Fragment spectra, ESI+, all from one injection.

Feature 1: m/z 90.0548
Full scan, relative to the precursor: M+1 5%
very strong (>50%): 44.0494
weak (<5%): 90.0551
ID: Ion formula C3H8NO2+; adduct and structure open. A better scan would help confirm this. Estimated probability 0.98. Retention 1.5 min. Energy setting: 50.
Ranked candidates for C3H7NO2 [M+H]+: Alanine, CC(N)C(=O)O 26%; something else 74%
Peaks: 44.0494 C2H6N+; 90.0551 C3H8NO2+ (precursor)

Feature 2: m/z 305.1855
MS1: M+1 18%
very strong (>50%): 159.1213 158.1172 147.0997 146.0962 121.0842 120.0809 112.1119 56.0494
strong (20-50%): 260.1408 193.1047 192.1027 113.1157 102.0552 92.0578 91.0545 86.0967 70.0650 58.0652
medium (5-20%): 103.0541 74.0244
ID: Tentative composition C17H25N2O3+. Likely class: Carboxylic acids and derivatives. Estimated probability 0.84. Retention 1.5 min. Energy setting: 50.
Ranked candidates for C17H24N2O3 [M+H]+: Ethylaminobenzylmethylcarbonyl group, CCCCC(C(=O)O)N1CCNC(Cc2ccccc2)C1=O 13%; something else 87%
Peaks: 56.0494 C3H6N+; 58.0652 C3H8N+; 70.0650 C4H8N+; 74.0244 C2H4NO2+; 86.0967 C5H12N+; 91.0545 C7H7+; 102.0552 C4H8NO2+; 103.0541 C8H7+; 112.1119 C7H14N+; 120.0809 C8H10N+; 146.0962 C10H12N+; 158.1172 C8H16NO2+; 260.1408 C16H20O3+•

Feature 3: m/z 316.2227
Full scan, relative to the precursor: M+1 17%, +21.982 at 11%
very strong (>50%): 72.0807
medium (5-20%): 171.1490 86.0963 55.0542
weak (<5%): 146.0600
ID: [M+H]+ of C15H29N3O4; probably CC(C)C(N)C(=O)NC(C(=O)NC(C(=O)O)C(C)C)C(C)C or a near isomer. Likely class: Polypeptides. Estimated probability 0.77. Retention 1.5 min. Energy setting: 50.
Ranked candidates for C15H29N3O4 [M+H]+: CC(C)C(N)C(=O)NC(C(=O)NC(C(=O)O)C(C)C)C(C)C 77%; something else 23%
Peaks: 55.0542 C4H7+; 72.0807 C4H10N+; 86.0963 C5H12N+; 146.0600 C9H8NO+; 171.1490 C9H19N2O+

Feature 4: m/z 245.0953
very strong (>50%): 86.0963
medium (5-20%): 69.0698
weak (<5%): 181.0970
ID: Ion C10H17N2O3S+, likely [M+H]+ of C10H16N2O3S; structure open. Likely class: Carboxylic acids and derivatives. Estimated probability 0.76. The spectrum may be mixed. Retention 1.5 min. Energy setting: 50.
Ranked candidates for C10H16N2O3S [M+H]+: Cyclo(L-Pro-OMet), C[S+]([O-])CCC1NC(=O)C2CCCN2C1=O 15%; something else 85%
Peaks: 69.0698 C5H9+; 86.0963 C5H12N+; 181.0970 C9H13N2O2+

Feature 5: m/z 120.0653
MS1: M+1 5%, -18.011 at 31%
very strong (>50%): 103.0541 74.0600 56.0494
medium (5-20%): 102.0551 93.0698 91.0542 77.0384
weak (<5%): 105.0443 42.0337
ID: Ion formula C4H10NO3+; adduct and structure open. Retention 1.5 min. Energy setting: 50.

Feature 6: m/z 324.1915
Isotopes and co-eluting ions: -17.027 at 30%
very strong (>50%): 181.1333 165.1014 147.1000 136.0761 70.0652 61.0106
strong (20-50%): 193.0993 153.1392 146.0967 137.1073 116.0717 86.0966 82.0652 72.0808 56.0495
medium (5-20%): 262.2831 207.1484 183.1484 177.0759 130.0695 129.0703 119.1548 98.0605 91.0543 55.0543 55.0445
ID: Tentative composition C16H26N3O4+. A better scan would help confirm this. Estimated probability 0.72. Retention 1.6 min. Energy setting: 50.
Peaks: 55.0543 C4H7+; 56.0495 C3H6N+; 70.0652 C4H8N+; 72.0808 C4H10N+; 82.0652 C5H8N+; 86.0966 C5H12N+; 91.0543 C7H7+; 98.0605 C5H8NO+; 129.0703 C10H9+; 136.0761 C8H10NO+; 137.1073 C8H13N2+; 146.0967 C10H12N+; 153.1392 C9H17N2+; 165.1014 C9H13N2O+; 181.1333 C10H17N2O+; 183.1484 C10H19N2O+; 207.1484 C12H19N2O+

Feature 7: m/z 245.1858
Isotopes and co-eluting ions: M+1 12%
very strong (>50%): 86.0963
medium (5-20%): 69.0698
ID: Tentatively H-Leu-Ile-OH, CCC(C)C(NC(=O)C(N)CC(C)C)C(=O)O or a related isomer (C12H24N2O3, [M+H]+). Likely class: Carboxylic acids and derivatives. Estimated probability 0.57. Retention 1.6 min. Energy setting: 50.
Peaks: 69.0698 C5H9+; 86.0963 C5H12N+

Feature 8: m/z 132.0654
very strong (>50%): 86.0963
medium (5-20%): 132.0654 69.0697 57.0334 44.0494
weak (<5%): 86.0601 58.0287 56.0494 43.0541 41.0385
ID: Ion formula C5H10NO3+; adduct and structure open. Much of the strong signal is not assigned to this ion. The spectrum may be mixed. Retention 1.6 min. Energy setting: 50.

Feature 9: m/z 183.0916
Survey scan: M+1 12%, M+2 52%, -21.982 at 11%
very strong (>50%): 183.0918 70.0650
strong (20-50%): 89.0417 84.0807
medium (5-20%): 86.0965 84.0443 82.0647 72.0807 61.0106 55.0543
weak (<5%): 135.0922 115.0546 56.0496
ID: Tentative composition C12H11N2+. Retention 1.6 min. Energy setting: 50.

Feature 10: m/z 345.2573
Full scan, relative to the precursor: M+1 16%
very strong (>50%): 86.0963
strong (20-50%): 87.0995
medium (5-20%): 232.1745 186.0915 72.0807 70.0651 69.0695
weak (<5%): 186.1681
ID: Tentatively Leu-Ile-Val, CCC(C)C(NC(=O)C(N)CC(C)C)C(=O)NC(C(=O)O)C(C)C or a related isomer (C17H33N3O4, [M+H]+). The selected precursor is its M+1 isotope peak. Estimated probability 0.51. Retention 1.6 min. Energy setting: 50.

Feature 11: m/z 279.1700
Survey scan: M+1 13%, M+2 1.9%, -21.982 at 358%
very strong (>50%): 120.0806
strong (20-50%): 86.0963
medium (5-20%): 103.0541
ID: Tentatively H-Phe-Leu-OH, CC(C)CC(NC(=O)C(N)Cc1ccccc1)C(=O)O or a related isomer (C15H22N2O3, [M+H]+). Estimated probability 0.55. Retention 1.6 min. Energy setting: 50.
Peaks: 86.0963 C5H12N+; 103.0541 C8H7+; 120.0806 C8H10N+

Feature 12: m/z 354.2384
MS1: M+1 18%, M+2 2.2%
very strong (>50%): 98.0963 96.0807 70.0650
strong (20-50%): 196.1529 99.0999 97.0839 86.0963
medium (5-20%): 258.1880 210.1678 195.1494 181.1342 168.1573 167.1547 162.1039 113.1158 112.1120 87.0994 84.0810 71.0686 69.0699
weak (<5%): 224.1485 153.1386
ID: Ion C18H32N3O4+, likely [M+H]+ of C18H31N3O4; structure open. Estimated probability 0.86. Retention 1.6 min. Energy setting: 50.
Peaks: 69.0699 C5H9+; 70.0650 C4H8N+; 84.0810 C5H10N+; 86.0963 C5H12N+; 96.0807 C6H10N+; 98.0963 C6H12N+; 112.1120 C7H14N+; 153.1386 C9H17N2+; 167.1547 C10H19N2+; 181.1342 C10H17N2O+; 195.1494 C11H19N2O+

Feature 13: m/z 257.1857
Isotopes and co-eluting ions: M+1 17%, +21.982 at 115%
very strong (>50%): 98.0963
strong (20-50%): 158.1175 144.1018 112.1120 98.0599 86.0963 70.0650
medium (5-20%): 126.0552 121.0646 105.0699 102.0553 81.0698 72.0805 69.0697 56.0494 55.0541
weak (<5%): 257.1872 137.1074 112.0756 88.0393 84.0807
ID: Ion C13H25N2O3+, likely [M+H]+ of C13H24N2O3; structure open. Likely class: Carboxylic acids and derivatives. Estimated probability 0.73. Retention 1.6 min. Energy setting: 50.
Peaks: 55.0541 C4H7+; 56.0494 C3H6N+; 69.0697 C5H9+; 70.0650 C4H8N+; 72.0805 C4H10N+; 81.0698 C6H9+; 86.0963 C5H12N+; 98.0599 C5H8NO+; 98.0963 C6H12N+; 102.0553 C4H8NO2+; 105.0699 C8H9+; 112.1120 C7H14N+; 121.0646 C8H9O+; 126.0552 C6H8NO2+; 144.1018 C7H14NO2+; 158.1175 C8H16NO2+; 257.1872 C13H25N2O3+ (precursor)

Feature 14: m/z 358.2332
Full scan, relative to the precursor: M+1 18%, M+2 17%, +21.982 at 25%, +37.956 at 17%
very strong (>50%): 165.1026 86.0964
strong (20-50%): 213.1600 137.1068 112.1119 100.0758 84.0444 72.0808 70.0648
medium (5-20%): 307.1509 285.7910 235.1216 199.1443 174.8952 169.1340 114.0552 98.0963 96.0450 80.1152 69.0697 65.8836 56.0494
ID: Ion C17H32N3O5+, likely [M+H]+ of C17H31N3O5; structure open. Estimated probability 0.73. Retention 1.6 min. Energy setting: 50.
Peaks: 56.0494 C3H6N+; 69.0697 C5H9+; 70.0648 C4H8N+; 72.0808 C4H10N+; 84.0444 C4H6NO+; 86.0964 C5H12N+; 96.0450 C5H6NO+; 98.0963 C6H12N+; 100.0758 C5H10NO+; 112.1119 C7H14N+; 114.0552 C5H8NO2+; 137.1068 C8H13N2+; 165.1026 C9H13N2O+; 169.1340 C9H17N2O+; 199.1443 C10H19N2O2+; 213.1600 C11H21N2O2+

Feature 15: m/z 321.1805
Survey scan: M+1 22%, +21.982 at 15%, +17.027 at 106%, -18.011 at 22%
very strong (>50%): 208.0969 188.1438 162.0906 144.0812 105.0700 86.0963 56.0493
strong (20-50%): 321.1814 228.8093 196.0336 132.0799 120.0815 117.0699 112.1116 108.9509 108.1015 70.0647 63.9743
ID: Tentative composition C17H25N2O4+. Likely class: Carboxylic acids and derivatives. Estimated probability 0.85. Retention 1.6 min. Energy setting: 50.
Peaks: 56.0493 C3H6N+; 70.0647 C4H8N+; 86.0963 C5H12N+; 105.0700 C8H9+; 112.1116 C7H14N+; 117.0699 C9H9+; 120.0815 C8H10N+; 132.0799 C9H10N+; 144.0812 C10H10N+; 162.0906 C10H12NO+; 188.1438 C13H18N+; 208.0969 C11H14NO3+; 321.1814 C17H25N2O4+ (precursor)

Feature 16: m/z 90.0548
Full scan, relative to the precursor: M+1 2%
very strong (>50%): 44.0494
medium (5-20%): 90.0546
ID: Tentatively Alanine, CC(N)C(=O)O (C3H7NO2, [M+H]+). Likely class: Carboxylic acids and derivatives. Estimated probability 0.51. Retention 1.6 min. Energy setting: 50.
Ranked candidates for C3H7NO2 [M+H]+: Alanine, CC(N)C(=O)O 51%; Sarcosine, CNCC(=O)O 13%; something else 36%
Peaks: 44.0494 C2H6N+; 90.0546 C3H8NO2+ (precursor)

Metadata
Sample origin: Escherichia coli
Instrument: Thermo Orbitrap Exploris 240
Time: 2 h
Treatment: untreated growth control
Strain: clinical isolate
Material: culture supernatant
Run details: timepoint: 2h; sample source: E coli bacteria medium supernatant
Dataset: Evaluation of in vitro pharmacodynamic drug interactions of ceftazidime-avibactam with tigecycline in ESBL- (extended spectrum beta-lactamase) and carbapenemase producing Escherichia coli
